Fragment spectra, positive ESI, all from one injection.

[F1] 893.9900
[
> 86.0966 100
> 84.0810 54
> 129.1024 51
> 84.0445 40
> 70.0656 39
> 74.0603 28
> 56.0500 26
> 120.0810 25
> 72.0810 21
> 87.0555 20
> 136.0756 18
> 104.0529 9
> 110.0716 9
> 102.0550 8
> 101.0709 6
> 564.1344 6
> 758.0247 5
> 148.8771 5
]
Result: Low-mass fragments fit 129.1024 C6H13N2O+, 120.0810 C8H10N+, 110.0716 C5H8N3+, 102.0550 C4H8NO2+, 101.0709 C4H9N2O+, 87.0555 C3H7N2O+, 86.0966 C5H12N+, 84.0810 C5H10N+, 84.0445 C4H6NO+, 74.0603 C3H8NO+, 72.0810 C4H10N+, 70.0656 C4H8N+, 56.0500 C3H6N+. Possible markers: 120.0810 (phenylalanine immonium), 86.0966 (leucine or isoleucine immonium), 84.0810 (lysine or pipecolate immonium). RT = 6.7 min

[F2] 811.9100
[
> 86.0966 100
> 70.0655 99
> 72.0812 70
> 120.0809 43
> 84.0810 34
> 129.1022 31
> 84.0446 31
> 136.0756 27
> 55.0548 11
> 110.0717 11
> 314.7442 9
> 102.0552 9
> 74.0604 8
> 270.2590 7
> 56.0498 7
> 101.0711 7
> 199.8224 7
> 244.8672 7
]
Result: Low-mass fragments fit 120.0809 C8H10N+, 102.0552 C4H8NO2+, 101.0711 C4H9N2O+, 86.0966 C5H12N+, 84.0810 C5H10N+, 84.0446 C4H6NO+, 74.0604 C3H8NO+, 72.0812 C4H10N+, 70.0655 C4H8N+, 56.0498 C3H6N+, 55.0548 C4H7+. Possible markers: 120.0809 (phenylalanine immonium), 86.0966 (leucine or isoleucine immonium), 84.0810 (lysine or pipecolate immonium). RT = 5.9 min

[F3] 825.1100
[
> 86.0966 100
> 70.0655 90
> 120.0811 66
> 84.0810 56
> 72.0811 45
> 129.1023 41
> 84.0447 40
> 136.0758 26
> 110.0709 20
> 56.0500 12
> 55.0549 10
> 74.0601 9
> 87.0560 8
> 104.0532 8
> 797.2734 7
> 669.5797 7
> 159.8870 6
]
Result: Low-mass fragments fit 136.0758 C8H10NO+, 129.1023 C6H13N2O+, 120.0811 C8H10N+, 110.0709 C5H8N3+, 87.0560 C3H7N2O+, 86.0966 C5H12N+, 84.0810 C5H10N+, 84.0447 C4H6NO+, 74.0601 C3H8NO+, 72.0811 C4H10N+, 70.0655 C4H8N+, 56.0500 C3H6N+, 55.0549 C4H7+. Possible markers: 136.0758 (tyrosine immonium), 120.0811 (phenylalanine immonium), 110.0709 (histidine immonium). RT = 5.9 min

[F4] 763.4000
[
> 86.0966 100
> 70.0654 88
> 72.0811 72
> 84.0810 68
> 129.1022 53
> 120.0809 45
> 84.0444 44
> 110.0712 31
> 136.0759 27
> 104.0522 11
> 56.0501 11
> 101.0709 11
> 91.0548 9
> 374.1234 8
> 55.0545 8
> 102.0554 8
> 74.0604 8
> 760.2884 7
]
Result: Low-mass fragments fit 136.0759 C8H10NO+, 120.0809 C8H10N+, 110.0712 C5H8N3+, 102.0554 C4H8NO2+, 101.0709 C4H9N2O+, 91.0548 C7H7+, 86.0966 C5H12N+, 84.0810 C5H10N+, 84.0444 C4H6NO+, 74.0604 C3H8NO+, 72.0811 C4H10N+, 70.0654 C4H8N+, 56.0501 C3H6N+, 55.0545 C4H7+. Possible markers: 136.0759 (tyrosine immonium), 120.0809 (phenylalanine immonium), 110.0712 (histidine immonium). RT = 5.9 min

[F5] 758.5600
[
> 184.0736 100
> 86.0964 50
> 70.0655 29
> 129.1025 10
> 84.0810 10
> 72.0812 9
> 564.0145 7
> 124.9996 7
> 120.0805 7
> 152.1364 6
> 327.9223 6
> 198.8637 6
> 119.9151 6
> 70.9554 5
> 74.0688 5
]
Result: Low-mass fragments fit 129.1025 C6H13N2O+, 120.0805 C8H10N+, 86.0964 C5H12N+, 84.0810 C5H10N+, 72.0812 C4H10N+, 70.0655 C4H8N+. Possible markers: 70.0655 (proline immonium). RT = 6.3 min

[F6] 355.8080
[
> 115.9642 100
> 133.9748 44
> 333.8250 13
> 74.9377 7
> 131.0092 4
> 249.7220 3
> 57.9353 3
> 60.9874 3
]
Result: Likely inorganic or metal-containing ion. RT = 8.7 min

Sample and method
Species: Mus musculus
MS platform: Q Exactive
Preparation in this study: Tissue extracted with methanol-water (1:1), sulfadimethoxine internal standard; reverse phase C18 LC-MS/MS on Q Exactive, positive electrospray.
Extract: methanol-water (1:1)
Method: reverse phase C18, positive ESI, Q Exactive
Title: ABX 3D Mouse Plates 1-16
Keywords: 3DMouse
